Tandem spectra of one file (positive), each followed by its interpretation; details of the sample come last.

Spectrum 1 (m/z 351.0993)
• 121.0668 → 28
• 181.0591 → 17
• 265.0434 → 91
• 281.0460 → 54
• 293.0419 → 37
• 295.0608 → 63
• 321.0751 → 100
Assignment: Ion formula C19H20KO4+; adduct and structure open. This ion alone may not settle the call. Eluted at 5.8 min.

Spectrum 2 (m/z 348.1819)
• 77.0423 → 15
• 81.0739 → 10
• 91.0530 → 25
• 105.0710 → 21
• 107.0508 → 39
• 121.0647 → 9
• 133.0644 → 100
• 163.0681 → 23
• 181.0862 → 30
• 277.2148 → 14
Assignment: C19H26NO5+; most likely C19H22O5 as [M+NH4]+. No structure assigned. A better scan would help confirm this. (p = 0.82). Eluted at 6.2 min.
Fragment ions: m/z 105.0710 C8H9+; m/z 121.0647 C8H9O+; m/z 133.0644 C9H9O+; m/z 181.0862 C10H13O3+

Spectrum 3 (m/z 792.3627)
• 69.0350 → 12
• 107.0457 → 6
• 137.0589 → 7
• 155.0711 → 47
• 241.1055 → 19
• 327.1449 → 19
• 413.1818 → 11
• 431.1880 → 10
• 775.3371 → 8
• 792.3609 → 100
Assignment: Best ion formula, uncertain: C36H58NO18+. (p = 0.82). Eluted at 6.1 min.
Fragment ions: m/z 137.0589 C8H9O2+; m/z 155.0711 C8H11O3+; m/z 327.1449 C16H23O7+; m/z 413.1818 C20H29O9+; m/z 775.3371 C36H55O18+; m/z 792.3609 C36H58NO18+ precursor

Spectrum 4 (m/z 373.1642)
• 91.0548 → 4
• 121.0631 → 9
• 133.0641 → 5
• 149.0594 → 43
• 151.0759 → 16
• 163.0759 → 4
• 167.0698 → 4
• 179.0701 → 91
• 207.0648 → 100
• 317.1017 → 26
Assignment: C21H25O6+; most likely C21H24O6 as [M+H]+. No structure assigned. (p = 0.76). Eluted at 6.2 min.
Fragment ions: m/z 91.0548 C7H7+; m/z 133.0641 C9H9O+; m/z 149.0594 C9H9O2+; m/z 151.0759 C9H11O2+; m/z 167.0698 C9H11O3+; m/z 179.0701 C10H11O3+; m/z 207.0648 C11H11O4+; m/z 317.1017 C17H17O6+
Chance of each structure for C21H24O6 [M+H]+: Licoriphenone, COc1cc(O)c(CC(=O)c2ccc(O)cc2O)c(OC)c1CC=C(C)C (0.16); something else (0.84)

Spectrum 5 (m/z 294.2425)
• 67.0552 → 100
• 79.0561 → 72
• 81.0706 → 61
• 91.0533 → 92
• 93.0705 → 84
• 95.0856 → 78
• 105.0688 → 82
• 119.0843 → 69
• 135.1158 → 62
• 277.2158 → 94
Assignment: Ion formula C18H32NO2+; adduct and structure open. A better scan would help confirm this. Eluted at 6.2 min.

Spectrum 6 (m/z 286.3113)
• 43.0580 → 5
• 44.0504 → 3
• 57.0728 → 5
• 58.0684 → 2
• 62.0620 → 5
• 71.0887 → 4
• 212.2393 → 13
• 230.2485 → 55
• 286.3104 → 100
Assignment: Best ion formula, uncertain: C18H40NO+. This spectrum alone may not be enough to confirm it. (p = 0.51). Eluted at 6.2 min.
Fragment ions: m/z 44.0504 C2H6N+; m/z 230.2485 C14H32NO+; m/z 286.3104 C18H40NO+ precursor

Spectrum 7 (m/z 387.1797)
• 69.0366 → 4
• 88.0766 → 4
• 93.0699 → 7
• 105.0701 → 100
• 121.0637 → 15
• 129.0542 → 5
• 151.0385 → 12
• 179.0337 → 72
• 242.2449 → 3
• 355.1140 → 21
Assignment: C22H27O6+; most likely C22H26O6 as [M+H]+. No structure assigned. (p = 0.75). Eluted at 5.9 min.
Fragment ions: m/z 93.0699 C7H9+; m/z 105.0701 C8H9+; m/z 129.0542 C6H9O3+; m/z 151.0385 C8H7O3+; m/z 179.0337 C9H7O4+
Chance of each structure for C22H26O6 [M+H]+: Cc1ccc(C2OC3COC(c4ccc(C)cc4)OC3C(C(O)CO)O2)cc1 (0.44); Cc1ccc(C2OC3COC(c4ccccc4C)OC3C(C(O)CO)O2)cc1 (0.08); Cc1cccc(C2OC3COC(c4cccc(C)c4)OC3C(C(O)CO)O2)c1 (0.08); something else (0.40)

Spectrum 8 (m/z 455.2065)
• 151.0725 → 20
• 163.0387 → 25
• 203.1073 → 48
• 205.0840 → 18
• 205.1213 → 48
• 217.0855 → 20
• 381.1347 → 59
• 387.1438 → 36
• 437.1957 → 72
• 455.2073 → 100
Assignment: C26H31O7+; most likely C26H30O7 as [M+H]+. No structure assigned. (p = 0.84). Eluted at 6.2 min.
Fragment ions: m/z 163.0387 C9H7O3+; m/z 203.1073 C13H15O2+; m/z 205.1213 C13H17O2+; m/z 217.0855 C13H13O3+; m/z 381.1347 C22H21O6+; m/z 387.1438 C21H23O7+; m/z 437.1957 C26H29O6+; m/z 455.2073 C26H31O7+ precursor

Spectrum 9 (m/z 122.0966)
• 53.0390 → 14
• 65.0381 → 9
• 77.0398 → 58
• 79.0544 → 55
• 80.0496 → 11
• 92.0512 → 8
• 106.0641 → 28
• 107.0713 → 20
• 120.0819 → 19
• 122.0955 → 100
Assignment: Ion formula C8H12N+; adduct and structure open. A better scan would help confirm this. Eluted at 6.1 min.

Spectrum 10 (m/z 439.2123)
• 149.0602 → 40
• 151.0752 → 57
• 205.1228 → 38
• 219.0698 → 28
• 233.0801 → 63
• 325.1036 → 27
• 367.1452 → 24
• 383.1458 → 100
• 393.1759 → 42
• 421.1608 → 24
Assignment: C26H31O6+; most likely C26H30O6 as [M+H]+. No structure assigned. Eluted at 6.2 min.

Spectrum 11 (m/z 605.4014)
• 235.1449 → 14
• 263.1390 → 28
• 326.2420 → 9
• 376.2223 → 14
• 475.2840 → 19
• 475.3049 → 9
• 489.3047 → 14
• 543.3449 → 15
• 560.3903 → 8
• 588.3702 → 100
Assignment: C31H53N6O6+; most likely C31H49N5O6 as [M+NH4]+. No structure assigned. Eluted at 6.1 min.

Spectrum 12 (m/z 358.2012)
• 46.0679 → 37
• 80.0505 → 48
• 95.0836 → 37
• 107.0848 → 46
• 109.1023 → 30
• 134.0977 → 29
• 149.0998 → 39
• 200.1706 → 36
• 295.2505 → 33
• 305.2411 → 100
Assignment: Best ion formula, uncertain: C21H28NO4+. Some main peaks are unassigned, so the spectrum may be mixed. Eluted at 6.2 min.

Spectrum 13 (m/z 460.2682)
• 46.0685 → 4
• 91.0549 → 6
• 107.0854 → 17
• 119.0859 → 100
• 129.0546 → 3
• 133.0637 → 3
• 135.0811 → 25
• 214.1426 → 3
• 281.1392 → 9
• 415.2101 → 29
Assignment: Neutral losses: C2H7N to 415.2101. Low-mass fragments fit 135.0811 C9H11O+, 119.0859 C9H11+, 107.0854 C8H11+, 91.0549 C7H7+. Eluted at 6.0 min.

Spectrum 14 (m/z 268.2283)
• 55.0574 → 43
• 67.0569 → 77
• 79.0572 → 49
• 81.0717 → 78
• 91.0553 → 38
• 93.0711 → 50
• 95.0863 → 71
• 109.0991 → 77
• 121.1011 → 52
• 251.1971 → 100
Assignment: Ion formula C16H30NO2+; adduct and structure open. A better scan would help confirm this. Some main peaks are unassigned, so the spectrum may be mixed. Eluted at 6.1 min.

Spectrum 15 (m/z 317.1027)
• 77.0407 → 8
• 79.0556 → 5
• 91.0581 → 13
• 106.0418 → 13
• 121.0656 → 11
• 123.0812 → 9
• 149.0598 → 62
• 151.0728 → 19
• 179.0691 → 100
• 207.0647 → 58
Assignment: Low-mass fragments fit 123.0812 C8H11O+, 121.0656 C8H9O+. Eluted at 6.2 min.

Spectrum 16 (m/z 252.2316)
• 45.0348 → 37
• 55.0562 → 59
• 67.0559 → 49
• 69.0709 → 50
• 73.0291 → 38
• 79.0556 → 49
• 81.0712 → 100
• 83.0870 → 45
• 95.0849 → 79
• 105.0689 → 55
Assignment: Ion formula C16H30NO+; adduct and structure open. A better scan would help confirm this. Eluted at 6.2 min.

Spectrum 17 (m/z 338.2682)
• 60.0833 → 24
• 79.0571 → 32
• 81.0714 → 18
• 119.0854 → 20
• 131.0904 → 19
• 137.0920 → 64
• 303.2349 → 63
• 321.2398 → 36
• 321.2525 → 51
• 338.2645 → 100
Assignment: Low-mass fragments fit 119.0854 C9H11+. Eluted at 6.2 min.

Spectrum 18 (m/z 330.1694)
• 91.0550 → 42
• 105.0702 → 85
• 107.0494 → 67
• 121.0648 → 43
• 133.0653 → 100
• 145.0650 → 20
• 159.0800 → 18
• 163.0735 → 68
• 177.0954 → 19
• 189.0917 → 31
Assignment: Tentatively c1cc(OCC2CO2)ccc1Cc1ccc(OCC2CO2)cc1 or a related isomer (C19H20O4, [M+NH4]+). Class: Benzene and substituted derivatives. (p = 0.55). Eluted at 5.8 min.
Fragment ions: m/z 91.0550 C7H7+; m/z 105.0702 C8H9+; m/z 107.0494 C7H7O+; m/z 121.0648 C8H9O+; m/z 133.0653 C9H9O+; m/z 145.0650 C10H9O+; m/z 159.0800 C11H11O+; m/z 189.0917 C12H13O2+
Chance of each structure for C19H20O4 [M+NH4]+: c1cc(OCC2CO2)ccc1Cc1ccc(OCC2CO2)cc1 (0.30); c1ccc(OCC2CO2)c(Cc2ccccc2OCC2CO2)c1 (0.12); c1ccc(OCC2CO2)c(Cc2ccc(OCC3CO3)cc2)c1 (0.07); something else (0.51)

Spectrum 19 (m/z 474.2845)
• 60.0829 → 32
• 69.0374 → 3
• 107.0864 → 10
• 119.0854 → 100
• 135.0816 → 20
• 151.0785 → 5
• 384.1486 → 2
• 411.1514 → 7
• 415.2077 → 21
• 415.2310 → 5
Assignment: Low-mass fragments fit 135.0816 C9H11O+, 119.0854 C9H11+, 107.0864 C8H11+. Eluted at 6.0 min.

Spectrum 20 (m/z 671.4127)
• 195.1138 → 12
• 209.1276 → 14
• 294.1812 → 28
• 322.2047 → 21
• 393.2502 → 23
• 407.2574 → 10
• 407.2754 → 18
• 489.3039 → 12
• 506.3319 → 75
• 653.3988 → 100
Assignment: C35H55N6O7+; most likely C35H54N6O7 as [M+H]+. No structure assigned. A better scan would help confirm this. (p = 0.70). Eluted at 6.1 min.
Fragment ions: m/z 195.1138 C10H15N2O2+; m/z 294.1812 C15H24N3O3+; m/z 393.2502 C20H33N4O4+; m/z 653.3988 C35H53N6O6+

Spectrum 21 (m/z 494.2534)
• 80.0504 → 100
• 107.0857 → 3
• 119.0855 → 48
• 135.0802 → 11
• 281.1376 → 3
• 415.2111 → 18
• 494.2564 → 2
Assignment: Candidate ion formulas, none certain: C29H36NO6+, score 0.61. Under C29H36NO6+: fragment formulas: 415.2111 C24H31O6+, 135.0802 C9H11O+, 119.0855 C9H11+, 80.0504 C5H6N+. Eluted at 6.0 min.

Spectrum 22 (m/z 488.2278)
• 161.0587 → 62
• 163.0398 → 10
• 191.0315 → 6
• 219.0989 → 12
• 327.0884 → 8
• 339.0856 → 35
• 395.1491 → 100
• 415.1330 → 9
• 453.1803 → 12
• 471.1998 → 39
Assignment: C26H34NO8+; most likely C26H30O8 as [M+NH4]+. No structure assigned. (p = 0.89). Eluted at 5.9 min.
Fragment ions: m/z 163.0398 C9H7O3+; m/z 327.0884 C18H15O6+; m/z 395.1491 C23H23O6+; m/z 471.1998 C26H31O8+

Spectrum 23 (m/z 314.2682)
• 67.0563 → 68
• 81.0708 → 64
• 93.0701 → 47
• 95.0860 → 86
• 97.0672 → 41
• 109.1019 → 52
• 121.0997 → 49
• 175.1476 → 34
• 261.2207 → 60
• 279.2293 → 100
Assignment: Ion formula C18H36NO3+; adduct and structure open. A better scan would help confirm this. Eluted at 5.9 min.

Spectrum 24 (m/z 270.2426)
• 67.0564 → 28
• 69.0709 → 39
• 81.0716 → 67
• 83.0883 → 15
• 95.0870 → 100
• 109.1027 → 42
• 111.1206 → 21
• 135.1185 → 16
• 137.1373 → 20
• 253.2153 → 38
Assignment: Ion formula C16H32NO2+; adduct and structure open. A better scan would help confirm this. Some main peaks are unassigned, so the spectrum may be mixed. Eluted at 6.2 min.

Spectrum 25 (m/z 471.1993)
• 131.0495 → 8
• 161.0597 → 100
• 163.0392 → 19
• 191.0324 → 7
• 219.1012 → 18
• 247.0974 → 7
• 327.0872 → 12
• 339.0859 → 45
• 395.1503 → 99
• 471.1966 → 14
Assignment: Best ion formula, uncertain: C26H31O8+. (p = 0.84). Eluted at 5.9 min.
Fragment ions: m/z 131.0495 C9H7O+; m/z 161.0597 C10H9O2+; m/z 163.0392 C9H7O3+; m/z 219.1012 C13H15O3+; m/z 247.0974 C14H15O4+; m/z 327.0872 C18H15O6+; m/z 339.0859 C19H15O6+; m/z 395.1503 C23H23O6+; m/z 471.1966 C26H31O8+ precursor

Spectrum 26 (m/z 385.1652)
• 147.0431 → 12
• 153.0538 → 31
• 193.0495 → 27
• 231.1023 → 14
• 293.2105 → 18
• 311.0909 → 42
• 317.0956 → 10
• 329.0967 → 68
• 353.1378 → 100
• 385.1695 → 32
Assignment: Best ion formula, uncertain: C22H25O6+. (p = 0.69). Eluted at 6.2 min.
Fragment ions: m/z 153.0538 C8H9O3+; m/z 193.0495 C10H9O4+; m/z 231.1023 C14H15O3+; m/z 311.0909 C18H15O5+; m/z 353.1378 C21H21O5+; m/z 385.1695 C22H25O6+ precursor
Chance of each structure for C22H24O6 [M+H]+: COc1c(C)c(O)c2c(c1CC=C(C)C)OCC(c1ccc(O)cc1O)C2=O (0.14); something else (0.86)

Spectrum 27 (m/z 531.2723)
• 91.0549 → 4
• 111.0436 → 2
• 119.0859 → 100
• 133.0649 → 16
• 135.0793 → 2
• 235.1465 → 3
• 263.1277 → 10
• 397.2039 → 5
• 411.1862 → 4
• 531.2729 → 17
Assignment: Low-mass fragments fit 119.0859 C9H11+. Candidate ion formulas, none certain: C25H43N2O8S+, score 0.08. Eluted at 6.0 min.

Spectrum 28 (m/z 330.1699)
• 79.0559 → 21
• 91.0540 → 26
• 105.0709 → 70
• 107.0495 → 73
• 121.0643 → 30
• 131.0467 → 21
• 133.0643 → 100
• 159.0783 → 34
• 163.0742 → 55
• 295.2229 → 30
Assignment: Tentatively c1cc(OCC2CO2)ccc1Cc1ccc(OCC2CO2)cc1 or a related isomer (C19H20O4, [M+NH4]+). Class: Benzene and substituted derivatives. (p = 0.54). Eluted at 6.2 min.
Fragment ions: m/z 91.0540 C7H7+; m/z 105.0709 C8H9+; m/z 107.0495 C7H7O+; m/z 121.0643 C8H9O+; m/z 133.0643 C9H9O+
Chance of each structure for C19H20O4 [M+NH4]+: c1cc(OCC2CO2)ccc1Cc1ccc(OCC2CO2)cc1 (0.29); c1ccc(OCC2CO2)c(Cc2ccccc2OCC2CO2)c1 (0.12); c1ccc(OCC2CO2)c(Cc2ccc(OCC3CO3)cc2)c1 (0.07); something else (0.52)

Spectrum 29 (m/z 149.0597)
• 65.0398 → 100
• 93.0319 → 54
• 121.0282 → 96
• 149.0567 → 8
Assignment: Ion formula C9H9O2+; adduct and structure open. A better scan would help confirm this. Eluted at 5.9 min.

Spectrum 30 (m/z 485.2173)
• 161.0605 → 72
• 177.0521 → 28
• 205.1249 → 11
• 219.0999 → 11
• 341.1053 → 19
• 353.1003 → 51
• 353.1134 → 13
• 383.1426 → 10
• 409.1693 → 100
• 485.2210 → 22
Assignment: Best ion formula, uncertain: C27H33O8+. A better scan would help confirm this. Eluted at 6.1 min.

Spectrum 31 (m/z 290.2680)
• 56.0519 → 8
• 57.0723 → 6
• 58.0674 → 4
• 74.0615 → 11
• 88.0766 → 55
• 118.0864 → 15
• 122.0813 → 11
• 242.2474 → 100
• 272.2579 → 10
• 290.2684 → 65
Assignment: Tentatively N,N-bis(2-hydroxyethyl)dodecan-1-amine oxide, CCCCCCCCCCCC[N+]([O-])(CCO)CCO or a related isomer (C16H35NO3, [M+H]+). Class: Organonitrogen compounds. (p = 0.51). Eluted at 6.0 min.
Fragment ions: m/z 88.0766 C4H10NO+; m/z 118.0864 C5H12NO2+; m/z 122.0813 C4H12NO3+; m/z 242.2474 C15H32NO+; m/z 272.2579 C16H34NO2+; m/z 290.2684 C16H36NO3+ precursor
Chance of each structure for C16H35NO3 [M+H]+: N,N-bis(2-hydroxyethyl)dodecan-1-amine oxide, CCCCCCCCCCCC[N+]([O-])(CCO)CCO (0.51); something else (0.49)

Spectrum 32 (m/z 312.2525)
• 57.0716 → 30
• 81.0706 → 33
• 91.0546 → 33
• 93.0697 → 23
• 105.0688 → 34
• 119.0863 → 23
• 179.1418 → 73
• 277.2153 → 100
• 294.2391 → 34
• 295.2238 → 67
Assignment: Ion formula C18H34NO3+; adduct and structure open. This ion alone may not settle the call. Eluted at 5.9 min.

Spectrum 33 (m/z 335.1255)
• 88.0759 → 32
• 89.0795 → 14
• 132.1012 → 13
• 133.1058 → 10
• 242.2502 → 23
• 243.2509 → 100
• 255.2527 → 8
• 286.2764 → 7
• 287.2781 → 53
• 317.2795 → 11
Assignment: Ion formula C19H20NaO4+; adduct and structure open. This ion alone may not settle the call. Eluted at 5.9 min.

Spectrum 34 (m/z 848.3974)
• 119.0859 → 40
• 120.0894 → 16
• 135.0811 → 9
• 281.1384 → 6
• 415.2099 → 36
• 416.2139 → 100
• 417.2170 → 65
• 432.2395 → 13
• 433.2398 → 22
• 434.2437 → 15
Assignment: Low-mass fragments fit 135.0811 C9H11O+, 119.0859 C9H11+. Eluted at 6.0 min.

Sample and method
Source given for the study: unidentified soil organisms
Acquired on: TripleTOF 5600
Material: soil
Method: positive mode, TripleTOF 5600
Data set: Nitrogen deposition soil samples
